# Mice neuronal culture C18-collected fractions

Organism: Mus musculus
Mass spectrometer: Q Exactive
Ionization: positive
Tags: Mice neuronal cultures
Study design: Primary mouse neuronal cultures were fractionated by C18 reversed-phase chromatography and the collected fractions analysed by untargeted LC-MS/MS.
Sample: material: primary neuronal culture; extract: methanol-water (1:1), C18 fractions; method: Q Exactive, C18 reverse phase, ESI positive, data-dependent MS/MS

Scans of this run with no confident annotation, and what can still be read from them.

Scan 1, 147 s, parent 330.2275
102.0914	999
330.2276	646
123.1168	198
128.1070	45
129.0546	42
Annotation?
Ion C17H32NO5+, likely [M+H]+ of C17H31NO5; structure open. Class: Fatty Acyls. (p = 0.90).
Structure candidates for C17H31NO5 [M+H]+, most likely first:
  CCOC(=O)CCC(=O)OC1CC(C)(C)N(CCO)C(C)(C)C1 (in silico) 0.20
  CCOC(=O)CCC(=O)OC(C)N1C(C)(C)CC(O)CC1(C)C 0.03
  other 0.77
Peaks:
  m/z 102.0914 C5H12NO+
  m/z 123.1168 C9H15+
  m/z 128.1070 C7H14NO+
  m/z 129.0546 C6H9O3+
  m/z 330.2276 precursor

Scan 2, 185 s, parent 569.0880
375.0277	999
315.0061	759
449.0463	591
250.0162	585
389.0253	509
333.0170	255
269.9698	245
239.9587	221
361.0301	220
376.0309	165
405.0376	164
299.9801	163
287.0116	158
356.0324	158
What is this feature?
Precursor loses C6H12O6 to 389.0253. Candidate ion formulas, none certain: C14H27N4O16P2+ 0.16; C23H25N2O11S2+ 0.13.

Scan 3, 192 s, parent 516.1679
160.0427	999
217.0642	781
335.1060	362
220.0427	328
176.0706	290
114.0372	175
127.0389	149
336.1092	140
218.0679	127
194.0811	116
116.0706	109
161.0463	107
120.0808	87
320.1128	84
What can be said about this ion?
Fragments with one fitting formula: 127.0389 C6H7O3+, 120.0808 C8H10N+, 116.0706 C5H10NO2+. Candidate ion formulas, none certain: C26H30NO8S+ 0.43.

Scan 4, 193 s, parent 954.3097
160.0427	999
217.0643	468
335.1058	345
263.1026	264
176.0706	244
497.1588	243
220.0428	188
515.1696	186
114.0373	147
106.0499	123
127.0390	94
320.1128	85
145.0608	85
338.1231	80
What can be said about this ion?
Fragments with one fitting formula: 145.0608 C5H9N2O3+, 127.0390 C6H7O3+, 106.0499 C3H8NO3+.

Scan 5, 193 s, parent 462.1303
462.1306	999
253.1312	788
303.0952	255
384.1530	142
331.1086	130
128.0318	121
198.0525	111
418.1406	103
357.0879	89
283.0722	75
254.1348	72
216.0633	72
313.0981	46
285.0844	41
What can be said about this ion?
Precursor loses CO2 to 418.1406. Candidate ion formulas, none certain: C19H25N3NaO7S+ 0.29.
